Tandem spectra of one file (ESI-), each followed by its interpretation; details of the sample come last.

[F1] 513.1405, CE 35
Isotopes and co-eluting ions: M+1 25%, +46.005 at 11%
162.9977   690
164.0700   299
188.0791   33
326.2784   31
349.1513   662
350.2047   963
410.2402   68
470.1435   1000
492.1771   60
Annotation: Composition C26H25O11-; not identified further. This scan alone may not settle the call. Some main peaks are unassigned, so the spectrum may be mixed. Observed at 56.3 min.

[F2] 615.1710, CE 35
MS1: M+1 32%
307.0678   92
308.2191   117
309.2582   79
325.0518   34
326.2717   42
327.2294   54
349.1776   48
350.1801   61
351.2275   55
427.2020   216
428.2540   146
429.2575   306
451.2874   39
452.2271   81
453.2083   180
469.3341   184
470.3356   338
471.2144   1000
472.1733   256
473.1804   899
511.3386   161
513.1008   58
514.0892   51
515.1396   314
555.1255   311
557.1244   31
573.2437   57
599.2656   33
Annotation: Composition C30H31O14-; not identified further. This scan alone may not settle the call. Some main peaks are unassigned, so the spectrum may be mixed. Observed at 56.4 min.

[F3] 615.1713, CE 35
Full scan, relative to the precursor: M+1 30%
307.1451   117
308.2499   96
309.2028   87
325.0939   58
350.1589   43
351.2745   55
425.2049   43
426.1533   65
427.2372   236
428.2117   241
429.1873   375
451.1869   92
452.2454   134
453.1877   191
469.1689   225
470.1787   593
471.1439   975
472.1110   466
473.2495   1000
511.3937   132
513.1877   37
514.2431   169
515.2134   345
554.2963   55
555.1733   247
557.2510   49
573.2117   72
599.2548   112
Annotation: Composition C30H31O14-; not identified further. This scan alone may not settle the call. Some main peaks are unassigned, so the spectrum may be mixed. Observed at 56.4 min.

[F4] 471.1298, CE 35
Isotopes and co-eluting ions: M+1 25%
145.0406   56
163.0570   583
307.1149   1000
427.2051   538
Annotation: Composition C24H23O10-; not identified further. This scan alone may not settle the call. Some main peaks are unassigned, so the spectrum may be mixed. Observed at 56.2 min.

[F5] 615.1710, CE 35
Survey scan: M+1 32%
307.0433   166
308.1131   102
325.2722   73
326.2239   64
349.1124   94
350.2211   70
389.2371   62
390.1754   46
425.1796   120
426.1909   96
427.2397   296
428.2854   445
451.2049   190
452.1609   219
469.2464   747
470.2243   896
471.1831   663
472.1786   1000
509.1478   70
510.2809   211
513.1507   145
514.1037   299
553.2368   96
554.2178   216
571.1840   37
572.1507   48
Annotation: Composition C30H31O14-; not identified further. This scan alone may not settle the call. Some main peaks are unassigned, so the spectrum may be mixed. Observed at 56.4 min.

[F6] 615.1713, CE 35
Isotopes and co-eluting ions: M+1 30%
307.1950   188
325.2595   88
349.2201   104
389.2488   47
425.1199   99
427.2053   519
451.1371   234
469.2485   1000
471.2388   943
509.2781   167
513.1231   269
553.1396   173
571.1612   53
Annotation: Composition C30H31O14-; not identified further. This scan alone may not settle the call. Some main peaks are unassigned, so the spectrum may be mixed. Observed at 56.4 min.

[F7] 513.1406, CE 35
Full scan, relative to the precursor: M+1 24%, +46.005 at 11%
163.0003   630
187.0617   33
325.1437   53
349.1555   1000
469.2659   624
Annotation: Composition C26H25O11-; not identified further. This scan alone may not settle the call. Some main peaks are unassigned, so the spectrum may be mixed. Observed at 56.2 min.

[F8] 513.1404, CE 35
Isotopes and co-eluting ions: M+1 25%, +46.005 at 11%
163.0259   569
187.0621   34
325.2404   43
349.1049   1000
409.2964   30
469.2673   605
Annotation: Composition C26H25O11-; not identified further. This scan alone may not settle the call. Observed at 56.2 min.

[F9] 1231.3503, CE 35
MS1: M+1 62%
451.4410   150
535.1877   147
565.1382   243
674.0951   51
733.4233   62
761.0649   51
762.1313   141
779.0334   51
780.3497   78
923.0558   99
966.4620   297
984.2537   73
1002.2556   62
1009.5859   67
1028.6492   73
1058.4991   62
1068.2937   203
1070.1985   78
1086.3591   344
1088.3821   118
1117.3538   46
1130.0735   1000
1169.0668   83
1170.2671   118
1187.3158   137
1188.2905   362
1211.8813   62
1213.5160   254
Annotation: Ion formula probably C60H63O28-. This ion alone may not settle the call. Some main peaks are unassigned, so the spectrum may be mixed. Observed at 56.4 min.

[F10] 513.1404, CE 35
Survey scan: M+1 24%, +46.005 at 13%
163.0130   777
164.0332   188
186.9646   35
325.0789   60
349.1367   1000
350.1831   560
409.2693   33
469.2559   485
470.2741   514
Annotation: Composition C26H25O11-; not identified further. This scan alone may not settle the call. Some main peaks are unassigned, so the spectrum may be mixed. Observed at 56.2 min.

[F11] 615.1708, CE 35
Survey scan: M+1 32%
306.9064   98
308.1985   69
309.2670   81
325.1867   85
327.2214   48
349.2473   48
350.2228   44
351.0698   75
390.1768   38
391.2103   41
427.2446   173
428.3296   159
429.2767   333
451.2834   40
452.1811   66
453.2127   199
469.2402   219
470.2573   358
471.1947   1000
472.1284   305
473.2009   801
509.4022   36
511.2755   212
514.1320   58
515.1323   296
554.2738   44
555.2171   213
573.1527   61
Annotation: Composition C30H31O14-; not identified further. This scan alone may not settle the call. Some main peaks are unassigned, so the spectrum may be mixed. Observed at 56.5 min.

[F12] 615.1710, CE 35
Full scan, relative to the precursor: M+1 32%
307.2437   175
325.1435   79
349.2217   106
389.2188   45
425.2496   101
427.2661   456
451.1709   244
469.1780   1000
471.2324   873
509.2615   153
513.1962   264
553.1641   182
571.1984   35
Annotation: Composition C30H31O14-; not identified further. This scan alone may not settle the call. Some main peaks are unassigned, so the spectrum may be mixed. Observed at 56.4 min.

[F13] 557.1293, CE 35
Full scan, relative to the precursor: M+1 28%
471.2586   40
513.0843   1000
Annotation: Ion formula probably C27H25O13-. This scan alone may not settle the call. Some main peaks are unassigned, so the spectrum may be mixed. Observed at 56.1 min.

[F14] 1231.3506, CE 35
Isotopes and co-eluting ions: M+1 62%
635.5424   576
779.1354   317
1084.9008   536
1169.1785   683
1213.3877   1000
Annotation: Ion formula probably C60H63O28-. This ion alone may not settle the call. Some main peaks are unassigned, so the spectrum may be mixed. Observed at 56.5 min.

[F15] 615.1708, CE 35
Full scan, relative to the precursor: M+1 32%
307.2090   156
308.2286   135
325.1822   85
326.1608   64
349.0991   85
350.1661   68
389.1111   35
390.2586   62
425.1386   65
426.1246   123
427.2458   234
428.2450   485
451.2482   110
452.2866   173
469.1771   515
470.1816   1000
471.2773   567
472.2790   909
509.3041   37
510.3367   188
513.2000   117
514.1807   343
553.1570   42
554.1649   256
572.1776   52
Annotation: Composition C30H31O14-; not identified further. This scan alone may not settle the call. Some main peaks are unassigned, so the spectrum may be mixed. Observed at 56.5 min.

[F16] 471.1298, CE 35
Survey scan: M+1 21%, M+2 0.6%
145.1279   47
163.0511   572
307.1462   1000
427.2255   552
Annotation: Composition C24H23O10-; not identified further. This scan alone may not settle the call. Some main peaks are unassigned, so the spectrum may be mixed. Observed at 56.1 min.

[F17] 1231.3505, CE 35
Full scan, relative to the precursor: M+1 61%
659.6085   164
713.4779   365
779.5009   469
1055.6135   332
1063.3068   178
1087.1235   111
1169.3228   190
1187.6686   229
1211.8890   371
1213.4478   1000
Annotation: Ion formula probably C60H63O28-. This ion alone may not settle the call. Some main peaks are unassigned, so the spectrum may be mixed. Observed at 56.5 min.

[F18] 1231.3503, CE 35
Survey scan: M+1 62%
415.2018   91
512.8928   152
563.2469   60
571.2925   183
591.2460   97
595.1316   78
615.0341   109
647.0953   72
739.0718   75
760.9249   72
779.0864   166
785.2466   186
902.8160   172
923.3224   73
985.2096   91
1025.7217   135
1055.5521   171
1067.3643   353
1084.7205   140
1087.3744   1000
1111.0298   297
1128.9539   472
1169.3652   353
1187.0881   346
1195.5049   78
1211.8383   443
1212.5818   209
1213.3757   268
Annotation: Ion formula probably C60H63O28-. This ion alone may not settle the call. Some main peaks are unassigned, so the spectrum may be mixed. Observed at 56.4 min.

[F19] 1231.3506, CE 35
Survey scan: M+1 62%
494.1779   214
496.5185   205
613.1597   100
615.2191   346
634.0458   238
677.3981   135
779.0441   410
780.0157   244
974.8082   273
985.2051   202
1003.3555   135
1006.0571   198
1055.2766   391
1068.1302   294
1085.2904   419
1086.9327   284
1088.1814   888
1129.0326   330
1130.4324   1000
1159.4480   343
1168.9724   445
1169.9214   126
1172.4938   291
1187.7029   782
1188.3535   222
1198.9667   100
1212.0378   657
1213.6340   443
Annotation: Composition C60H63O28-; not identified further. This ion alone may not settle the call. Some main peaks are unassigned, so the spectrum may be mixed. Observed at 56.5 min.

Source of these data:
Listed for the study as a whole: Petroselinum crispum, blank sample
Mass spectrometer: LTQ-FT (Thermo Fisher Scientific)
Sample metadata: tissue: shoot; treatment: greenhouse grown, 34S labeled; cultivar: Paramount; organism: Petroselinum crispum
Study: LC-MS analysis of parsley
Repository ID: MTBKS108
